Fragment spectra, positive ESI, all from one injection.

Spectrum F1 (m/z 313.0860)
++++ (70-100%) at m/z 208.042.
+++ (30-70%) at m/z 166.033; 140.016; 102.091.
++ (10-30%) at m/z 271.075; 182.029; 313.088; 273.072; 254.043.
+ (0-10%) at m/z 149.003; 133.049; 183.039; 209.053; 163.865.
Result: [M+H]+ of C13H16N2O5S, probably Acetaminophen mercapturate, CC(=O)Nc1ccc(O)c(SCC(NC(C)=O)C(=O)O)c1. Confidence 0.73. Retention 146 s.
Candidates for C13H16N2O5S [M+H]+, with the chance of each: Acetaminophen mercapturate, CC(=O)Nc1ccc(O)c(SCC(NC(C)=O)C(=O)O)c1: 73%; none of these: 27%

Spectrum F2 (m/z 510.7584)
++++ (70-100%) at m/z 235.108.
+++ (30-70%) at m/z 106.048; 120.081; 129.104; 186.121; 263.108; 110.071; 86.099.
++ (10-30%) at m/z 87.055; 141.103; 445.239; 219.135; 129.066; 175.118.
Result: By mass alone: 141.103 C7H13N2O+, 129.066 C5H9N2O2+, 120.081 C8H10N+, 110.071 C5H8N3+, 87.055 C3H7N2O+. Retention 180 s.

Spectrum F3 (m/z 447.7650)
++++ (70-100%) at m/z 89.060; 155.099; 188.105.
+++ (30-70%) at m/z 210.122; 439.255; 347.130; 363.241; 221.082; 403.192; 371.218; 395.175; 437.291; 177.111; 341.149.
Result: By mass alone: 89.060 C4H9O2+. Retention 240 s.

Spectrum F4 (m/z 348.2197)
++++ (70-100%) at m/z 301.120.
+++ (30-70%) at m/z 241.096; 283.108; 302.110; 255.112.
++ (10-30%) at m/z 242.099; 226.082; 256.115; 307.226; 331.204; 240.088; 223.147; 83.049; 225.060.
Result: By mass alone: 83.049 C5H7O+. Retention 270 s.

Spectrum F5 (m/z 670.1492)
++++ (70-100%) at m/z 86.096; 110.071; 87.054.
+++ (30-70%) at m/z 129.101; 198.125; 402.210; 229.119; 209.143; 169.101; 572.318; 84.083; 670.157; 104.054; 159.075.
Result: By mass alone: 169.101 C13H13+, 110.071 C5H8N3+. Retention 289 s.

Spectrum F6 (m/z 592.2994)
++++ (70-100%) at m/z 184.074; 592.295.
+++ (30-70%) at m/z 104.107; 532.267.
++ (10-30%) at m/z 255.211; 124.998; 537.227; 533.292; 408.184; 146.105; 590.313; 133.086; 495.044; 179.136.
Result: By mass alone: 133.086 C6H13O3+, 104.107 C5H14NO+. Retention 301 s.

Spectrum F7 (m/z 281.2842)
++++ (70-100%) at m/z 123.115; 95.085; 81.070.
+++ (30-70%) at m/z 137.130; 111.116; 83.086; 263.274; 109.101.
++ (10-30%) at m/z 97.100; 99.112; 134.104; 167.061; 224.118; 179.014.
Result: Ion formula probably C19H37O+. Retention 359 s.

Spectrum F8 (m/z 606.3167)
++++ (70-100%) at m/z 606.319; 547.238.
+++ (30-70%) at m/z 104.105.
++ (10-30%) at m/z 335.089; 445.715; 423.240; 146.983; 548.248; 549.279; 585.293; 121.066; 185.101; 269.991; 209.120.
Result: Ion formula probably C30H50NNaO8P+. Another ion of the same compound would help confirm this. Retention 380 s.

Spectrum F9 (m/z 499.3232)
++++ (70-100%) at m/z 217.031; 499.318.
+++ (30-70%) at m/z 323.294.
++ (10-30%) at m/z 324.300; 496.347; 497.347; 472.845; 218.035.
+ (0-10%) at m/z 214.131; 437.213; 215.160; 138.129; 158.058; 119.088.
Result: No annotation. Retention 415 s.

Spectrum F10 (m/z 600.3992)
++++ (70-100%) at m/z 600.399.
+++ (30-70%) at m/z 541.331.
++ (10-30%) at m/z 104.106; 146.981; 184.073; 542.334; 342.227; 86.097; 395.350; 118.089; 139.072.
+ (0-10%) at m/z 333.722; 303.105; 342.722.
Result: Ion formula probably C30H60NNaO7P+. Retention 587 s.

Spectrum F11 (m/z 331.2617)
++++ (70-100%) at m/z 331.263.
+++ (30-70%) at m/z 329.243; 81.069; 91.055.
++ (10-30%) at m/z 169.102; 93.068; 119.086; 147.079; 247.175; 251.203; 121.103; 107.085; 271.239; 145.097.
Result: The ion is C22H35O2+. A better scan would help confirm this. Retention 623 s.

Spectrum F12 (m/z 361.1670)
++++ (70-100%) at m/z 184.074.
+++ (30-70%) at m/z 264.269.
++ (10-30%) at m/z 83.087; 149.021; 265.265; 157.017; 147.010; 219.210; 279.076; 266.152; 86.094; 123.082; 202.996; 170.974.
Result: Unknown. Retention 667 s.

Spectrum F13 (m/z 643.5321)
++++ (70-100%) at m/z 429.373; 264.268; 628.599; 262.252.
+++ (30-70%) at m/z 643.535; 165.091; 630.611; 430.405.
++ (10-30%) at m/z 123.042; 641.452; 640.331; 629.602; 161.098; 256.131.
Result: By mass alone: 165.091 C10H13O2+. Retention 859 s.

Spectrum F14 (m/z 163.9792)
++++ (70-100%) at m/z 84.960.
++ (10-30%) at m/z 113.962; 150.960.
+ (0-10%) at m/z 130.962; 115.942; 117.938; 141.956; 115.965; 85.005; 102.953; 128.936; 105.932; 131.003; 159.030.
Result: Likely inorganic or metal-containing ion. Confidence 0.65. Retention 902 s.

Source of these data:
Organism: Homo sapiens
MS platform: maXis 4G
Preparation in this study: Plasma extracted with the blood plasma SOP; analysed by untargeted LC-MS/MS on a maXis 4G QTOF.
Clinical group: healthy
Material: blood plasma
Project: Nobel twin study blood plasma
